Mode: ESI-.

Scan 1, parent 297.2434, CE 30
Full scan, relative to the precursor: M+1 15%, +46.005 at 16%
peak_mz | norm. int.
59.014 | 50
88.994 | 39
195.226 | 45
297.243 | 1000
Tentative composition C18H33O3-. tR 9.2 min.

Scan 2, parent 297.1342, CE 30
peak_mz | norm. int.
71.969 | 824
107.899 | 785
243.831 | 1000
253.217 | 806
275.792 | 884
Tentative composition C15H21O6-. A better scan would help confirm this. The spectrum may be mixed. tR 9.2 min.

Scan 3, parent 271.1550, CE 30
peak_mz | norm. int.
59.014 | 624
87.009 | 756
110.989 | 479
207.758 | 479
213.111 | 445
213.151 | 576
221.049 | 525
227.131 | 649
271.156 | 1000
Tentative composition C14H23O5-. A better scan would help confirm this. The spectrum may be mixed. tR 9.2 min.

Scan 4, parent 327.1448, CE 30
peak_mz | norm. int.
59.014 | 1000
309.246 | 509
Composition C16H23O7-; not identified further. A better scan would help confirm this. The spectrum may be mixed. tR 9.2 min.
Peak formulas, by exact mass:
  59.014 C2H3O2-

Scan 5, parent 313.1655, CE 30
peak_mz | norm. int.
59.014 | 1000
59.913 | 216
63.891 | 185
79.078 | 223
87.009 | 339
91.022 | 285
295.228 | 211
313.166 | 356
Tentative composition C16H25O6-. A better scan would help confirm this. The spectrum may be mixed. tR 9.2 min.
Peak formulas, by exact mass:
  59.014 C2H3O2-
  87.009 C3H3O3-
  313.166 C16H25O6- precursor

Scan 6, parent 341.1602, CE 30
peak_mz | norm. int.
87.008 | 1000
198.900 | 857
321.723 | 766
Tentative composition C17H25O7-. The spectrum may be mixed. tR 9.2 min.

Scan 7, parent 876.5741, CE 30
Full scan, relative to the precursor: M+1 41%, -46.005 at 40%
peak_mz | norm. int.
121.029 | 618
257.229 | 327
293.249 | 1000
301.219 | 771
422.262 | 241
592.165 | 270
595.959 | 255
Composition C49H83NO10P-; not identified further. Likely class: Glycerophospholipids. A better scan would help confirm this. tR 9.2 min.
Peak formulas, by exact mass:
  121.029 C7H5O2-
  293.249 C19H33O2-

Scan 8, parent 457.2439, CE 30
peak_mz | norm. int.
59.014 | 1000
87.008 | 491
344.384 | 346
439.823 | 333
Tentative composition C23H37O9-. The spectrum may be mixed. tR 9.2 min.
Peak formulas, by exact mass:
  59.014 C2H3O2-
  87.008 C3H3O3-

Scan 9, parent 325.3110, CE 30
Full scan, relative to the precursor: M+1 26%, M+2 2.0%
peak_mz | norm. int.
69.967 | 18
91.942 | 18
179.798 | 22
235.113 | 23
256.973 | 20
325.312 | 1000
Tentative composition C21H41O2-. A better scan would help confirm this. tR 9.2 min.

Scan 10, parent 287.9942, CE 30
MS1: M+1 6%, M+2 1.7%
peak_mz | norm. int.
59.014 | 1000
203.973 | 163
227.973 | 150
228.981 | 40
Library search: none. Candidate ion formulas, none certain: C8H8N3O5P2- (score 0.66, explains 95%). Top candidate: [M-H]- of C8H9N3O5P2. Assuming C8H8N3O5P2-: fragment formulas: 227.973 C6H4N3O3P2-, 203.973 C4H4N3O3P2-, 59.014 C2H3O2-. Neutral losses: C2H4O2 to 227.973. tR 9.2 min.

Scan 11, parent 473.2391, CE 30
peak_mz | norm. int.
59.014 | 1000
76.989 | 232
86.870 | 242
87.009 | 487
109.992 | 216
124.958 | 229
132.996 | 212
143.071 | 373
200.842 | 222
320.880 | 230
Tentative composition C23H37O10-. A better scan would help confirm this. The spectrum may be mixed. tR 9.2 min.
Peak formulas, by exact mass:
  59.014 C2H3O2-
  76.989 CHO4-
  87.009 C3H3O3-
  143.071 C7H11O3-

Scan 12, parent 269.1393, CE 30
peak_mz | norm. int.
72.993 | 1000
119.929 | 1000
Tentative composition C14H21O5-. A better scan would help confirm this. The spectrum may be mixed. tR 9.2 min.
Peak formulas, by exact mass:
  72.993 C2HO3-

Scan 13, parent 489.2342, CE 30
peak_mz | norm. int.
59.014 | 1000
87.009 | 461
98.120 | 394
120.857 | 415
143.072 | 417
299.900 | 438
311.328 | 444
Tentative composition C23H37O11-. A better scan would help confirm this. The spectrum may be mixed. tR 9.2 min.
Peak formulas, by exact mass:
  59.014 C2H3O2-
  87.009 C3H3O3-
  143.072 C7H11O3-

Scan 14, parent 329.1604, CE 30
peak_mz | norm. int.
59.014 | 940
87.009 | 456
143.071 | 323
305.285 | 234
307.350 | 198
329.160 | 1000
Tentative composition C16H25O7-. The spectrum may be mixed. tR 9.2 min.
Peak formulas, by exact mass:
  59.014 C2H3O2-
  87.009 C3H3O3-
  143.071 C7H11O3-
  329.160 C16H25O7- precursor

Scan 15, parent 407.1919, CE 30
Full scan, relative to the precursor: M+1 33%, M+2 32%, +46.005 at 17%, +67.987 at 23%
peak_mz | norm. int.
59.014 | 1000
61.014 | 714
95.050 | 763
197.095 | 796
Tentative composition C18H31O10-. tR 9.2 min.
Peak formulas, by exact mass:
  59.014 C2H3O2-
  95.050 C6H7O-

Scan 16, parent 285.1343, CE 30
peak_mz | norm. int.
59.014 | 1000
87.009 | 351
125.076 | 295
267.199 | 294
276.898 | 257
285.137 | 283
Tentative composition C14H21O6-. The spectrum may be mixed. tR 9.2 min.
Peak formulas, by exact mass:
  59.014 C2H3O2-
  87.009 C3H3O3-
  285.137 C14H21O6- precursor

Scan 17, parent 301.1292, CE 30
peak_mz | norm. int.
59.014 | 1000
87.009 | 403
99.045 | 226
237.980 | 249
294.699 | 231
Tentative composition C14H21O7-. The spectrum may be mixed. tR 9.2 min.
Peak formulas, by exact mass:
  59.014 C2H3O2-
  87.009 C3H3O3-
  99.045 C5H7O2-

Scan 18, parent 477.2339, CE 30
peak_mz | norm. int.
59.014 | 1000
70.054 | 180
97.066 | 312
Tentative composition C22H37O11-. A better scan would help confirm this. The spectrum may be mixed. tR 9.2 min.
Peak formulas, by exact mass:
  59.014 C2H3O2-
  97.066 C6H9O-

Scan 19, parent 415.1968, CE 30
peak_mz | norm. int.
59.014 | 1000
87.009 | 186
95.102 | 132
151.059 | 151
Composition C20H31O9-; not identified further. A better scan would help confirm this. The spectrum may be mixed. tR 9.2 min.
Peak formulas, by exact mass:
  59.014 C2H3O2-
  87.009 C3H3O3-

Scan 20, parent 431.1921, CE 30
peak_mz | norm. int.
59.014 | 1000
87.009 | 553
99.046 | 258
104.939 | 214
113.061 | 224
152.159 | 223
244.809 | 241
Composition C20H31O10-; not identified further. A better scan would help confirm this. The spectrum may be mixed. tR 9.2 min.
Peak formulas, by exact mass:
  59.014 C2H3O2-
  87.009 C3H3O3-
  99.046 C5H7O2-
  113.061 C6H9O2-

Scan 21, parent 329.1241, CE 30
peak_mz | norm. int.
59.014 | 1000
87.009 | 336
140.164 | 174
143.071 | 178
Tentative composition C15H21O8-. A better scan would help confirm this. The spectrum may be mixed. tR 9.2 min.
Peak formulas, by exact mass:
  59.014 C2H3O2-
  87.009 C3H3O3-
  143.071 C7H11O3-

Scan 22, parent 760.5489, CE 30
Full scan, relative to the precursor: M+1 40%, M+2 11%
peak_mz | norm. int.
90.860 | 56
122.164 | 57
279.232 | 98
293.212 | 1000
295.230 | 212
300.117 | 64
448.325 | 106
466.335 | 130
Likely the lipid PE O-36:2;O2 (C41H80NO9P, [M-H]-). tR 9.2 min.
Peak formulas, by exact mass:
  279.232 C18H31O2-
  293.212 C18H29O3-
  295.230 C21H29N-•

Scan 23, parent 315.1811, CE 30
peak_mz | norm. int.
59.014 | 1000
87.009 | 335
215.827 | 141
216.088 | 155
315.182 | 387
Tentative composition C16H27O6-. The spectrum may be mixed. tR 9.2 min.
Peak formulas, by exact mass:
  59.014 C2H3O2-
  87.009 C3H3O3-
  315.182 C16H27O6- precursor

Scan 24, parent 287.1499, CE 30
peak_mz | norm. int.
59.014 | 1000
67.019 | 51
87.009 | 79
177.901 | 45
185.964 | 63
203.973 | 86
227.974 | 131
Tentative composition C14H23O6-. The spectrum may be mixed. tR 9.2 min.
Peak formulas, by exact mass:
  59.014 C2H3O2-
  67.019 C4H3O-
  87.009 C3H3O3-

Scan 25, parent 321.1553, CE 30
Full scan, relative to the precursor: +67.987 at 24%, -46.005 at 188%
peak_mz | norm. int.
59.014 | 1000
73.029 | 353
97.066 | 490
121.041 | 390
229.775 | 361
Tentative composition C14H25O8-. tR 9.2 min.
Peak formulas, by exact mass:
  59.014 C2H3O2-
  73.029 C3H5O2-
  97.066 C6H9O-

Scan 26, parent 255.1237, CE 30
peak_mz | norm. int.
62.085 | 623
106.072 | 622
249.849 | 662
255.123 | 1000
Tentative composition C13H19O5-. A better scan would help confirm this. The spectrum may be mixed. tR 9.2 min.

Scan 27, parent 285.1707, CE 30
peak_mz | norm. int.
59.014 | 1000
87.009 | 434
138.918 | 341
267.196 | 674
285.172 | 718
Tentative composition C15H25O5-. The spectrum may be mixed. tR 9.2 min.
Peak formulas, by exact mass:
  59.014 C2H3O2-
  87.009 C3H3O3-
  285.172 C15H25O5- precursor

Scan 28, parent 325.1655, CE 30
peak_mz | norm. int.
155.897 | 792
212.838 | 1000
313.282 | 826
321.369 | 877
Tentative composition C17H25O6-. This ion alone may not settle the call. The spectrum may be mixed. tR 9.2 min.

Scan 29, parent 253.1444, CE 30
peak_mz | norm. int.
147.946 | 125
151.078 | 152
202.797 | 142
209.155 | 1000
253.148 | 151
Likely formula C14H22O4 ([M-H]-, ion C14H21O4-). The spectrum may be mixed. tR 9.2 min.
Possible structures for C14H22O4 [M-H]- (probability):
  C=C1C(=O)OC(CCCCCCCC)C1C(=O)O (0.26)
  other (0.74)
Peak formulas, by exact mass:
  209.155 C13H21O2- loss of CO2

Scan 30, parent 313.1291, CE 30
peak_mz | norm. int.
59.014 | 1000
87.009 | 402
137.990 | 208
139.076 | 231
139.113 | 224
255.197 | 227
Tentative composition C15H21O7-. A better scan would help confirm this. The spectrum may be mixed. tR 9.2 min.
Peak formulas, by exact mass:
  59.014 C2H3O2-
  87.009 C3H3O3-
  139.076 C8H11O2-
  139.113 C9H15O-

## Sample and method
Sample origin: Caenorhabditis elegans
MS platform: Thermo Orbitrap ID-X Tribrid
Study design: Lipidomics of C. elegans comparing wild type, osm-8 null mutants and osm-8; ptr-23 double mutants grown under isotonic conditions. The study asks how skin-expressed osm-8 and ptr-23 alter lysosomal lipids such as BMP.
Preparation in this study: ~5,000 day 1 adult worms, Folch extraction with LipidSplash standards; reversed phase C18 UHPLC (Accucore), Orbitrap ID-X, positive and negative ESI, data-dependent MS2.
Sample metadata: material: whole worms (day 1 adults); time: day 1 adult; genotype: osm-8(dr170) ptr-23(dr180) double mutant; medium: NGM plates with OP50, 51 mM NaCl; method: negative mode lipidomics, C18
Study: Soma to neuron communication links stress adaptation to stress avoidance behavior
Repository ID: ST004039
